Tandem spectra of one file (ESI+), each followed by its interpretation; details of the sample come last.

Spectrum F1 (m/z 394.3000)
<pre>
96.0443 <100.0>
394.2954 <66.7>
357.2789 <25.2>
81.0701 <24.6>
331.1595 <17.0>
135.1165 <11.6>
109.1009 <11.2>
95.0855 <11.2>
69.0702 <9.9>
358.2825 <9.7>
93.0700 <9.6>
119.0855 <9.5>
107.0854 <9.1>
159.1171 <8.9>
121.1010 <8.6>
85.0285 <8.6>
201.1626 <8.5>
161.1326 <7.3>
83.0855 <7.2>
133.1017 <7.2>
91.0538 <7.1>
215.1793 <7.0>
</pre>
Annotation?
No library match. Formula: undetermined. Low-mass fragments fit 161.1326 C12H17+, 159.1171 C12H15+, 135.1165 C10H15+, 133.1017 C10H13+, 121.1010 C9H13+, 119.0855 C9H11+, 109.1009 C8H13+, 107.0854 C8H11+, 96.0443 C5H6NO+, 95.0855 C7H11+, 93.0700 C7H9+, 91.0538 C7H7+, 85.0285 C4H5O2+, 83.0855 C6H11+, 81.0701 C6H9+, 69.0702 C5H9+. It comes off at 344 s.

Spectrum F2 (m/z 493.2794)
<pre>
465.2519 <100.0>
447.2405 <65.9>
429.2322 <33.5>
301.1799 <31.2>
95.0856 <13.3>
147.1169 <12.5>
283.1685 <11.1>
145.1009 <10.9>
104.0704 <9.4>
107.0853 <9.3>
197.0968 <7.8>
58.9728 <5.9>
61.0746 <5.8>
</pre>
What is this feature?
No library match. Formula: undetermined. Low-mass fragments fit 147.1169 C11H15+, 145.1009 C11H13+, 107.0853 C8H11+, 104.0704 C4H10NO2+, 95.0856 C7H11+. It comes off at 275 s.

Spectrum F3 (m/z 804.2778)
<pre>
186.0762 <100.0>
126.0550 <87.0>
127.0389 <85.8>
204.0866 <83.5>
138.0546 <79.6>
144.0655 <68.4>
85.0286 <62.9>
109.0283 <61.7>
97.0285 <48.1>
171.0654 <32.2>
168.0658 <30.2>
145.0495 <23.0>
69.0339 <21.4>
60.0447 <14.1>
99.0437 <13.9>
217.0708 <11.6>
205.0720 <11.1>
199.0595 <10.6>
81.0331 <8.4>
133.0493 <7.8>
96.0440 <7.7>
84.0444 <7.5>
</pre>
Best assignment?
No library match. Formula: undetermined. Low-mass fragments fit 168.0658 C8H10NO3+, 145.0495 C6H9O4+, 144.0655 C6H10NO3+, 138.0546 C7H8NO2+, 127.0389 C6H7O3+, 126.0550 C6H8NO2+, 109.0283 C6H5O2+, 99.0437 C5H7O2+, 97.0285 C5H5O2+, 85.0286 C4H5O2+, 84.0444 C4H6NO+, 69.0339 C4H5O+, 60.0447 C2H6NO+. It comes off at 133 s.

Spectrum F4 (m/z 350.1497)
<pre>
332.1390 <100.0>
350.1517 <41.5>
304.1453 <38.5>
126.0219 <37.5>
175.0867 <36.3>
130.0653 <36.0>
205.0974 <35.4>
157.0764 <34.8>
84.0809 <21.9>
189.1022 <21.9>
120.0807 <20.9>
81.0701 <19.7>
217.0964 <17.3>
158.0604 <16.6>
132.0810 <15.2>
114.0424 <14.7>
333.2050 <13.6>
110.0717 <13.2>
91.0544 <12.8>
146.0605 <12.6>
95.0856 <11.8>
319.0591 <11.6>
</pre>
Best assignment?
[M+H]+ of C20H19N3O3; probably O=C1NC(Cc2ccccc2)C(=O)N2C1CC1(O)c3ccccc3NC21 or a near isomer. It comes off at 222 s.
Structure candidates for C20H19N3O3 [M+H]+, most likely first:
O=C1NC(Cc2ccccc2)C(=O)N2C1CC1(O)c3ccccc3NC21: 0.72
O=C1NC(Cc2cn(O)c3ccccc23)C(=O)NC1Cc1ccccc1: 0.05
not listed: 0.23
Peak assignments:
81.0701 C6H9+
84.0809 C5H10N+
91.0544 C7H7+
95.0856 C7H11+
110.0717 C5H8N3+
120.0807 C8H10N+
130.0653 C9H8N+
132.0810 C9H10N+
146.0605 C9H8NO+
157.0764 C10H9N2+
158.0604 C10H8NO+
175.0867 C10H11N2O+
189.1022 C11H13N2O+
205.0974 C11H13N2O2+
217.0964 C12H13N2O2+
304.1453 C19H18N3O+ loss of CH2O2
332.1390 C20H18N3O2+ loss of H2O
350.1517 precursor

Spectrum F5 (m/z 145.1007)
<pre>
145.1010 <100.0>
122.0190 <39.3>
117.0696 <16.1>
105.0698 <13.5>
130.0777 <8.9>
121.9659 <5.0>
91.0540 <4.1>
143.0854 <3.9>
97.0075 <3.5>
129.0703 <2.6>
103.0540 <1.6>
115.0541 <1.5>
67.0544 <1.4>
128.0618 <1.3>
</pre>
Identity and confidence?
The ion is C11H13+. It comes off at 257 s.

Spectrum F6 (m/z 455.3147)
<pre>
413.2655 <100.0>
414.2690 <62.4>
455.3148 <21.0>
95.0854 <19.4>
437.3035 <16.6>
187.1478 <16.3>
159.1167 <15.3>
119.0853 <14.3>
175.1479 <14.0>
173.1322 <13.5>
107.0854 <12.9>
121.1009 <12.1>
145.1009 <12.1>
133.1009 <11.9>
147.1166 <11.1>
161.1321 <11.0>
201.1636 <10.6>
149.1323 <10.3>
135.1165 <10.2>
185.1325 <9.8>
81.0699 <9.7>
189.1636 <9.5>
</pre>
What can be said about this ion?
The ion is C29H43O4+. A better scan would help confirm this. It comes off at 324 s.
Peak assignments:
81.0699 C6H9+
95.0854 C7H11+
107.0854 C8H11+
119.0853 C9H11+
121.1009 C9H13+
133.1009 C10H13+
135.1165 C10H15+
145.1009 C11H13+
147.1166 C11H15+
149.1323 C11H17+
159.1167 C12H15+
161.1321 C12H17+
173.1322 C13H17+
175.1479 C13H19+
185.1325 C14H17+
187.1478 C14H19+
189.1636 C14H21+
201.1636 C15H21+
437.3035 C29H41O3+ loss of H2O
455.3148 precursor

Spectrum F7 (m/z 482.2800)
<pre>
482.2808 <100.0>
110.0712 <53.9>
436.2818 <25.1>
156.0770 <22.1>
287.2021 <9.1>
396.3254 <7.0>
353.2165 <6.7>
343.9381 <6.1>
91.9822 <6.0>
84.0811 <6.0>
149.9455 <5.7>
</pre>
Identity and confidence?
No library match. Formula: undetermined. Low-mass fragments fit 110.0712 C5H8N3+, 84.0811 C5H10N+. Possible markers: 110.0712 (histidine immonium). It comes off at 230 s.

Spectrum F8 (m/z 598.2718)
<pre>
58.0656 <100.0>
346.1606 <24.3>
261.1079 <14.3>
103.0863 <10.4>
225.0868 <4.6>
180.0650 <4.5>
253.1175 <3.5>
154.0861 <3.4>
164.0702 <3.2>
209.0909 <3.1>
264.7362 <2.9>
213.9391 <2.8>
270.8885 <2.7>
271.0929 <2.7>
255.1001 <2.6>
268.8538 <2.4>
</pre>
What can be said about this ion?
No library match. Ranked ion formulas (unconfirmed): C21H45N5NaO11S+ 0.09. Low-mass fragments fit 103.0863 C4H11N2O+, 58.0656 C3H8N+. It comes off at 32 s.

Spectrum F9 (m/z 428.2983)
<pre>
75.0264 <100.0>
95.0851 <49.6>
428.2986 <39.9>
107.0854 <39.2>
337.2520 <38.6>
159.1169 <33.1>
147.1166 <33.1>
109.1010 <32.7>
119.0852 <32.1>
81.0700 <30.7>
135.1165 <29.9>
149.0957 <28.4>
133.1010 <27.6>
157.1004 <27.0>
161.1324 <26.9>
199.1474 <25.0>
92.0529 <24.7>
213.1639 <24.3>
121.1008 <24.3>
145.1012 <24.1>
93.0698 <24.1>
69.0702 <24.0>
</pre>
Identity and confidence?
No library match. Ranked ion formulas (unconfirmed): C27H42NOS+ 0.81. If right, neutral C27H41NOS, [M+H]+. Under C27H42NOS+: main product ions: 337.2520 C24H33O+, 213.1639 C16H21+, 199.1474 C15H19+, 161.1324 C12H17+, 159.1169 C12H15+, 157.1004 C12H13+, 149.0957 C10H13O+, 147.1166 C11H15+, 145.1012 C11H13+, 135.1165 C10H15+, 133.1010 C10H13+, 121.1008 C9H13+, 119.0852 C9H11+, 109.1010 C8H13+, 107.0854 C8H11+, 95.0851 C7H11+, 93.0698 C7H9+, 92.0529 C3H10NS+, 81.0700 C6H9+, 75.0264 C3H7S+, 69.0702 C5H9+. It comes off at 309 s.

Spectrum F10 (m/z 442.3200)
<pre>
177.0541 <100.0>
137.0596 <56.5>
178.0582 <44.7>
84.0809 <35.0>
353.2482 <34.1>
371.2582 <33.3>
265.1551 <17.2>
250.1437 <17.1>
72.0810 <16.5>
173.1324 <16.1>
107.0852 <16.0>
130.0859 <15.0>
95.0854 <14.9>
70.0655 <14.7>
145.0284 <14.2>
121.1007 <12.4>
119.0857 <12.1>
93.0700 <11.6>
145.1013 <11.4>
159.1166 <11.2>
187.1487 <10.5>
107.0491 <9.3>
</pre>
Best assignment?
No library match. Formula: undetermined. Low-mass fragments fit 173.1324 C13H17+, 159.1166 C12H15+, 145.1013 C11H13+, 130.0859 C6H12NO2+, 121.1007 C9H13+, 119.0857 C9H11+, 107.0852 C8H11+, 107.0491 C7H7O+, 95.0854 C7H11+, 93.0700 C7H9+, 84.0809 C5H10N+, 72.0810 C4H10N+, 70.0655 C4H8N+. Possible markers: 84.0809 (lysine or pipecolate immonium). It comes off at 238 s.

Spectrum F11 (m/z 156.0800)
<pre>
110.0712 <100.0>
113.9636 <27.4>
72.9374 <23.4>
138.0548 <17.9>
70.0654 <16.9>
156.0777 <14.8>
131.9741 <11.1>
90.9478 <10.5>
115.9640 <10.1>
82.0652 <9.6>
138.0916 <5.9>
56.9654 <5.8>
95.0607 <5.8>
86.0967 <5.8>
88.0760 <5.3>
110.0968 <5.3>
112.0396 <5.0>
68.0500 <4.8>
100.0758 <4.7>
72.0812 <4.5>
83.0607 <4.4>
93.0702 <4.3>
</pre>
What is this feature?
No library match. Formula: undetermined. Low-mass fragments fit 82.0652 C5H8N+. It comes off at 28 s.

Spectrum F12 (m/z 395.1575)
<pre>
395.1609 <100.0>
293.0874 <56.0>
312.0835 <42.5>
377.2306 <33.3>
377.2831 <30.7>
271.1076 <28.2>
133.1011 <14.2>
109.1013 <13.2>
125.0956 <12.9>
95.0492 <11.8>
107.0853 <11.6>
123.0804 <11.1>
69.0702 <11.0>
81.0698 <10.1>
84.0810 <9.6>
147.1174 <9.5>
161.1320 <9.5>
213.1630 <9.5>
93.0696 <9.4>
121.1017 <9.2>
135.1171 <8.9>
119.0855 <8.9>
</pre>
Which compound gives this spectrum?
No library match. Formula: undetermined. Low-mass fragments fit 161.1320 C12H17+, 135.1171 C10H15+, 133.1011 C10H13+, 123.0804 C8H11O+, 121.1017 C9H13+, 119.0855 C9H11+, 109.1013 C8H13+, 107.0853 C8H11+, 95.0492 C6H7O+, 93.0696 C7H9+, 84.0810 C5H10N+, 81.0698 C6H9+, 69.0702 C5H9+. Possible markers: 84.0810 (lysine or pipecolate immonium). It comes off at 239 s.

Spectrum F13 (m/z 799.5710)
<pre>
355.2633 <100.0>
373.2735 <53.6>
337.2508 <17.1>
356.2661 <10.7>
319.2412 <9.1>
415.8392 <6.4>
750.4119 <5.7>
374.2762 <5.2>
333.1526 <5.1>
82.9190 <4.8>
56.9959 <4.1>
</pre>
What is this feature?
Tentative composition C48H79O9+. This ion alone may not settle the call. It comes off at 264 s.
Peak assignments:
319.2412 C24H31+
355.2633 C24H35O2+
373.2735 C24H37O3+

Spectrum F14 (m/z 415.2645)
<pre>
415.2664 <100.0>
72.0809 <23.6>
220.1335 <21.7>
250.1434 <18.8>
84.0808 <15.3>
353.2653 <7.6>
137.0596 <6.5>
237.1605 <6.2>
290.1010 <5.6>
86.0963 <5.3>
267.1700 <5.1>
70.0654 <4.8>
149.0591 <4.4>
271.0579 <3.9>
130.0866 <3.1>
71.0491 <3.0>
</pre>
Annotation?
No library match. Formula: undetermined. Low-mass fragments fit 130.0866 C6H12NO2+, 86.0963 C5H12N+, 84.0808 C5H10N+, 72.0809 C4H10N+, 71.0491 C4H7O+, 70.0654 C4H8N+. Possible markers: 86.0963 (leucine or isoleucine immonium), 84.0808 (lysine or pipecolate immonium), 70.0654 (proline immonium). It comes off at 205 s.

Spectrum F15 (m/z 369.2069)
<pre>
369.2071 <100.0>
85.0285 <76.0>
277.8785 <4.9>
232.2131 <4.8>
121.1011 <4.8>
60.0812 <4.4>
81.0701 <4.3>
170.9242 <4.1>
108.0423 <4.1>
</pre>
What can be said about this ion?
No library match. Ranked ion formulas (unconfirmed): C23H29O4+ 0.27. Low-mass fragments fit 121.1011 C9H13+, 85.0285 C4H5O2+, 81.0701 C6H9+, 60.0812 C3H10N+. Possible markers: 85.0285 (the acylcarnitine marker). It comes off at 342 s.

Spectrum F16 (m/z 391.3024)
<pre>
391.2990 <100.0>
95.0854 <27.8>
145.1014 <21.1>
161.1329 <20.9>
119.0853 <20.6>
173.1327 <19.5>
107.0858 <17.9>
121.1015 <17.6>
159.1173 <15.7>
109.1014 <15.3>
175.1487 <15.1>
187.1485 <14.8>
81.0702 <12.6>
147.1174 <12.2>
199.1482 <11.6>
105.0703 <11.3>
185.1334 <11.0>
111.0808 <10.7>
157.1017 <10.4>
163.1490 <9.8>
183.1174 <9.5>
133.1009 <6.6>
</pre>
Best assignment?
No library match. Ranked ion formulas (unconfirmed): C25H43OS+ 0.18. Low-mass fragments fit 173.1327 C13H17+, 161.1329 C12H17+, 159.1173 C12H15+, 157.1017 C12H13+, 147.1174 C11H15+, 145.1014 C11H13+, 133.1009 C10H13+, 121.1015 C9H13+, 119.0853 C9H11+, 111.0808 C7H11O+, 109.1014 C8H13+, 107.0858 C8H11+, 105.0703 C8H9+, 95.0854 C7H11+, 81.0702 C6H9+. It comes off at 348 s.

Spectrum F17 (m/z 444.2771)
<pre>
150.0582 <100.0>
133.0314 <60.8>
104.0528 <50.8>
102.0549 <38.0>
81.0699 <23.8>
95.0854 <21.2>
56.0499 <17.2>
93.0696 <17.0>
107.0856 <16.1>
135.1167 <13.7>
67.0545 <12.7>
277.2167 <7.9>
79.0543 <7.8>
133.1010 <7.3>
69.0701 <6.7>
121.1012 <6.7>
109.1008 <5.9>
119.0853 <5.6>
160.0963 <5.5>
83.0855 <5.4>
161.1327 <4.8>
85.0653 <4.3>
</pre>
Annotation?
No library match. Ranked ion formulas (unconfirmed): C23H42NO5S+ 0.89. Under C23H42NO5S+: fragments: 277.2167 C18H29O2+, 161.1327 C12H17+, 160.0963 C7H14NO3+, 150.0582 C5H12NO2S+, 135.1167 C10H15+, 133.1010 C10H13+, 133.0314 C5H9O2S+, 121.1012 C9H13+, 119.0853 C9H11+, 109.1008 C8H13+, 107.0856 C8H11+, 104.0528 C4H10NS+, 102.0549 C4H8NO2+, 95.0854 C7H11+, 93.0696 C7H9+, 85.0653 C5H9O+, 83.0855 C6H11+, 81.0699 C6H9+, 79.0543 C6H7+, 69.0701 C5H9+, 67.0545 C5H7+, 56.0499 C3H6N+. It comes off at 231 s.

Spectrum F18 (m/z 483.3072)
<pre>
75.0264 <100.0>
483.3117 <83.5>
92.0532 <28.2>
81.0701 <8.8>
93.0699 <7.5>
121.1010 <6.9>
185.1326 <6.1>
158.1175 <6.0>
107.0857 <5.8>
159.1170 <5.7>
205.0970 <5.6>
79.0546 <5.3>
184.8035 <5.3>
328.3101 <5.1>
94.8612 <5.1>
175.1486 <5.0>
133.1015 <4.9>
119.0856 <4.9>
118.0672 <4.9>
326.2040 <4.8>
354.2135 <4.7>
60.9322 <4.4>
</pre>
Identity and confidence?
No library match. Formula: undetermined. Low-mass fragments fit 159.1170 C12H15+, 158.1175 C8H16NO2+, 121.1010 C9H13+, 107.0857 C8H11+, 93.0699 C7H9+, 81.0701 C6H9+, 79.0546 C6H7+. It comes off at 292 s.

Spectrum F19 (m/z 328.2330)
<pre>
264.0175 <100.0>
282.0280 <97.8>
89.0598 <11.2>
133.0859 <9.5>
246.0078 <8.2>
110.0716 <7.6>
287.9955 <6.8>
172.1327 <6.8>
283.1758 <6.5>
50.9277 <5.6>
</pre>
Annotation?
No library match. Formula: undetermined. Low-mass fragments fit 89.0598 C4H9O2+. It comes off at 105 s.

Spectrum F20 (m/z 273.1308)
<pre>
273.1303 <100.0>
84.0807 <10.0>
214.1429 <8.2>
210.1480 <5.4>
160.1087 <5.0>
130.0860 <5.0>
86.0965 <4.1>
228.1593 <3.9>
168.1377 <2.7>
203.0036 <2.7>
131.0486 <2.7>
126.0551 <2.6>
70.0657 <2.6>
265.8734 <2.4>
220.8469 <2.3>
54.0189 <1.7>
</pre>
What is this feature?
Reads as inorganic or metal-containing ion. A better scan would help confirm this. It comes off at 136 s.

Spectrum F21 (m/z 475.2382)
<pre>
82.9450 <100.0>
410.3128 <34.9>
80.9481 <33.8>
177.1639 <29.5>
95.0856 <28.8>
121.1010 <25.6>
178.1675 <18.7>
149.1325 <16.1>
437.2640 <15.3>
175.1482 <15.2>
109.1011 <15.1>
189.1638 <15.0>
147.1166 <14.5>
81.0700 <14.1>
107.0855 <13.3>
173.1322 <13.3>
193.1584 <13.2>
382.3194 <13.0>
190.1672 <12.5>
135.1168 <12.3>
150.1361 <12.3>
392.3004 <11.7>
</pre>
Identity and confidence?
Tentative composition C20H35N4O9+. This spectrum alone may not be enough to confirm it. It comes off at 348 s.

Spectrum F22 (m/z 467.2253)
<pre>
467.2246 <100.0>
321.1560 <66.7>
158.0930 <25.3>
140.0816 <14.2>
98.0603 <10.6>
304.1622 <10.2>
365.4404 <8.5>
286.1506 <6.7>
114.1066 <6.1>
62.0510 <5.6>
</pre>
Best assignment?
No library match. Formula: undetermined. Low-mass fragments fit 140.0816 C6H10N3O+, 98.0603 C5H8NO+. It comes off at 38 s.

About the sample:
Sample origin: Mus musculus
Instrument: Q Exactive
Method: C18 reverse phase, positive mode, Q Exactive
Material: stool
Sleep: sleep deprivation
Latitude and longitude as deposited: 42.06 N, 87.67 W
Time: pre sleep deprivation
Extract: methanol-water (1:1)
Treatment: MV
Strain: C57BL/6N
Dataset: ONR Primary - Stool
